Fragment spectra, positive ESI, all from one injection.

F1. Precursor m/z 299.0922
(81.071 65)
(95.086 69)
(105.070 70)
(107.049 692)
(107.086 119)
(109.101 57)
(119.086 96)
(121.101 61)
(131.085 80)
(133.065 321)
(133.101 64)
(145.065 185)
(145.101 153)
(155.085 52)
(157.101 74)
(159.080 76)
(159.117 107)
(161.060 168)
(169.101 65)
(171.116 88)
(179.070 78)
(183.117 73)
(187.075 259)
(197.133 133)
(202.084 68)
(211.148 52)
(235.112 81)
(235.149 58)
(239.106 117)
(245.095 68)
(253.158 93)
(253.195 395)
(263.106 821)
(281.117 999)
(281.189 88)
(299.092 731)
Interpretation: Probably not a sample metabolite as such: calcium adduct ion, CaC14H20O3Na+. (p = 0.54). Retention time: 3.2 min.

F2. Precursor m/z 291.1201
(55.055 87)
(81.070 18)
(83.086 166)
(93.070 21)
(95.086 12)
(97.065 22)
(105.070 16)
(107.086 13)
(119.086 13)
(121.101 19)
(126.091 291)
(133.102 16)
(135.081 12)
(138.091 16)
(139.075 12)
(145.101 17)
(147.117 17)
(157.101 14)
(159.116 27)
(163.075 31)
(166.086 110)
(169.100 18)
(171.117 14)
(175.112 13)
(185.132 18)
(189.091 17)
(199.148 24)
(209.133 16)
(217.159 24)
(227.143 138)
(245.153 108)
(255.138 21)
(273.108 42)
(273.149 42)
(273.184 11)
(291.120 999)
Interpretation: Tentative composition C14H20NaO5+. A better scan would help confirm this. Retention time: 3.2 min.

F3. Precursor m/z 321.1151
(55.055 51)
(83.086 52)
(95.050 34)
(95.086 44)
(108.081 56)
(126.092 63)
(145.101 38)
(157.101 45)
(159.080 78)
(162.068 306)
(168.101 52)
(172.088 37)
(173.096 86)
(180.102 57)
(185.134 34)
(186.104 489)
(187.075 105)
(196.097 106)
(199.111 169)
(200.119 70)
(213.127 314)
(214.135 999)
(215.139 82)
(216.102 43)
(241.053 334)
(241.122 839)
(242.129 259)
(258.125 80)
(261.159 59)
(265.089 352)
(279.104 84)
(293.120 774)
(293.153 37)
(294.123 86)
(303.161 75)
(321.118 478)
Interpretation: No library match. No formula scored well. Losses from the precursor: CO to 293.120. Small ions: 159.080 C11H11O+, 126.092 C7H12NO+, 108.081 C7H10N+. Retention time: 3.3 min.

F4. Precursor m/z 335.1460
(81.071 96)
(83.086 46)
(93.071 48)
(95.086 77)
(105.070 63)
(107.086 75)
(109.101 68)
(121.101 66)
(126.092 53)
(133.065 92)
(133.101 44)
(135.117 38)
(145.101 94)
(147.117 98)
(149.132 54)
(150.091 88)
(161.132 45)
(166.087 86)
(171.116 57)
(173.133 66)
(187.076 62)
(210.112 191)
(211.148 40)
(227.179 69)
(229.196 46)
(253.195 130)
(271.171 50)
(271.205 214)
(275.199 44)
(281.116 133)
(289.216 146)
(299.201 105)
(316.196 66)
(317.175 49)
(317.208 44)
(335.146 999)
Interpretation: Tentative composition C16H24NaO6+. Another ion of the same compound would help confirm this. Retention time: 3.3 min.

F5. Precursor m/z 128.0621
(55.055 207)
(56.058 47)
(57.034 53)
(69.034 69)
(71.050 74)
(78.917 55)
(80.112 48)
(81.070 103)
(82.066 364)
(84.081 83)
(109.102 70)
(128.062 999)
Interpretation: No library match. No formula scored well. Retention time: 3.3 min.

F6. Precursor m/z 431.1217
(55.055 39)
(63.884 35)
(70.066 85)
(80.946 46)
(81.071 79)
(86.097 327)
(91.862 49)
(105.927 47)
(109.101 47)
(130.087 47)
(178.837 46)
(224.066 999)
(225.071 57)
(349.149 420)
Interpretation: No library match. Formula candidates: C23H24N2NaOS2+ (score 0.16, explains 61%). Small ions: 86.097 C5H12N+. Possible markers: 86.097 (leucine or isoleucine immonium). Retention time: 3.3 min.

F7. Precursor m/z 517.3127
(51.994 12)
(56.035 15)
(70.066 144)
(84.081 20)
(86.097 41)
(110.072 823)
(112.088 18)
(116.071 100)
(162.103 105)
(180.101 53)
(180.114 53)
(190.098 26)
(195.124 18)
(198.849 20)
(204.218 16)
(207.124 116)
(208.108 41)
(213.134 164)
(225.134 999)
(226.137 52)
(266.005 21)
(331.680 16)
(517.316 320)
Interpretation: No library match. Formula candidates: C26H41N6O5+ (score 0.15, explains 83%). Small ions: 162.103 C9H12N3+, 116.071 C5H10NO2+, 110.072 C5H8N3+. Possible markers: 110.072 (histidine immonium). Retention time: 3.3 min.

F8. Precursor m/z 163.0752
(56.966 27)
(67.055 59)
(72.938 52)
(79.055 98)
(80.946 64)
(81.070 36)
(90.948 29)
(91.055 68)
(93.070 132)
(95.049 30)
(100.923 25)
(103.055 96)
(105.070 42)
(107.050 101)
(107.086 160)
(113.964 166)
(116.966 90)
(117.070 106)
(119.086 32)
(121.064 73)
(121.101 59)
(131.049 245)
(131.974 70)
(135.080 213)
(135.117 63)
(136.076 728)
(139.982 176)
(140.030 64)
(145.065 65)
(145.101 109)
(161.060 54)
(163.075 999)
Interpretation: The ion is C10H11O2+. Retention time: 3.3 min.

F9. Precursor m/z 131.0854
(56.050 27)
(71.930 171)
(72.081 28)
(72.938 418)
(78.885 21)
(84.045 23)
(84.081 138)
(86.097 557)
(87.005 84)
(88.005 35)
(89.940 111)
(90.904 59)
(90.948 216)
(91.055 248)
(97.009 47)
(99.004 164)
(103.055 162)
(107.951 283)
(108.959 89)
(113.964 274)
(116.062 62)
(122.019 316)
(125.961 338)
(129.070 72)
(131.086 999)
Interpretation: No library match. No formula scored well. Losses from the precursor: C2H4 to 103.055. Small ions: 129.070 C10H9+, 103.055 C8H7+, 91.055 C7H7+. Possible markers: 91.055 (benzyl or tropylium). Retention time: 3.3 min.

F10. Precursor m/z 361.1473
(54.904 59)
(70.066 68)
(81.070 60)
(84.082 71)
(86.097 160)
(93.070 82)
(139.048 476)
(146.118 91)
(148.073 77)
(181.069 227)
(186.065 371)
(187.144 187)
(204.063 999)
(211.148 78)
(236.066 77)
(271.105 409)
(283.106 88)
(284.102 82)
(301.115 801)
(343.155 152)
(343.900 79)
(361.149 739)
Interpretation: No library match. No formula scored well. Small ions: 146.118 C7H16NO2+, 93.070 C7H9+, 81.070 C6H9+. Retention time: 3.3 min.

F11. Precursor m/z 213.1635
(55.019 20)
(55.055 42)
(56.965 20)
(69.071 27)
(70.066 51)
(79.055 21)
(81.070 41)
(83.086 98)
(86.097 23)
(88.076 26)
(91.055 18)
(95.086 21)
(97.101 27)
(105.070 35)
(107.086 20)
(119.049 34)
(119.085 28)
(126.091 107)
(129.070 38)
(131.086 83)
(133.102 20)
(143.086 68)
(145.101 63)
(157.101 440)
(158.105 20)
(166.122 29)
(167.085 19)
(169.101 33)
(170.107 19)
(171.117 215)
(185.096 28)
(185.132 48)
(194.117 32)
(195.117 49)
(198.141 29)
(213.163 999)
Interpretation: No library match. No formula scored well. Losses from the precursor: C2H4 to 185.132, C3H6 to 171.117, C4H8 to 157.101, C5H8 to 145.101. Small ions: 171.117 C13H15+, 157.101 C12H13+, 83.086 C6H11+. Retention time: 3.3 min.

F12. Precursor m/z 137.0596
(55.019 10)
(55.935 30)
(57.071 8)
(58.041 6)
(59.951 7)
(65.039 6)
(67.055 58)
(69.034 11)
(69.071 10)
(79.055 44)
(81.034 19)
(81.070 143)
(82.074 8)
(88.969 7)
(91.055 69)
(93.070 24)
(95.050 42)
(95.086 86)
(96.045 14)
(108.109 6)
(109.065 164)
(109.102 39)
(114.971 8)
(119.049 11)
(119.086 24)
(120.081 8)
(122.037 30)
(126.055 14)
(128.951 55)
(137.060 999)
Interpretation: Likely formula C8H8O2 ([M+H]+, ion C8H9O2+). (p = 0.78). Retention time: 3.3 min.

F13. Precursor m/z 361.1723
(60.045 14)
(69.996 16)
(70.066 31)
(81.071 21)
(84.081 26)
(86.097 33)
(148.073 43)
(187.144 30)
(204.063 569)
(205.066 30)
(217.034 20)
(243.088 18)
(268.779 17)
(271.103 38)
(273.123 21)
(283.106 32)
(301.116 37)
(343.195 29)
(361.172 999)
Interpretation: Tentative composition C17H26N2NaO5+. A better scan would help confirm this. (p = 0.72). Retention time: 3.3 min.

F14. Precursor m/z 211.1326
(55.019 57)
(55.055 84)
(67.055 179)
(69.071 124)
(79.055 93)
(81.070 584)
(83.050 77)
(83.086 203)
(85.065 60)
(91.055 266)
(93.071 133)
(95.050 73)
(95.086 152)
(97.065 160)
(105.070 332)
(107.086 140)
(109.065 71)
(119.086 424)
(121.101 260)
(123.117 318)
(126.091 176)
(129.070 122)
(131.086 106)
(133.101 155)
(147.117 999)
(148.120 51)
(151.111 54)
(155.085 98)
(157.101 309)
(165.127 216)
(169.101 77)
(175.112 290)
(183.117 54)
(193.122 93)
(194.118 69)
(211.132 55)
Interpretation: Tentatively the lipid FA 12:2;O2 (C12H20O4, [M+H-H2O]+). (p = 0.50). Retention time: 3.3 min.

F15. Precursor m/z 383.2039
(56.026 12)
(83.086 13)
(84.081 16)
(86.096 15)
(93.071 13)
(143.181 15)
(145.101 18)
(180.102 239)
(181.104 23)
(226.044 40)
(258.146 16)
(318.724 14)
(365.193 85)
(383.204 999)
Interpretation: Tentative composition C18H32NaO7+. A better scan would help confirm this. Retention time: 3.4 min.

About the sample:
Species: Rattus norvegicus
Acquired on: Q Exactive
Method: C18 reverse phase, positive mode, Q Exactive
Extract: methanol-water methanol-water (1:1)
Treatment: prebiotic diet (GOS and polydextrose)
Material: feces
Time: time point 2
Strain: Sprague Dawley
Latitude and longitude as deposited: 42.06 N, 87.67 W
Data set: ONR Primary - Stool and Plasma
MassIVE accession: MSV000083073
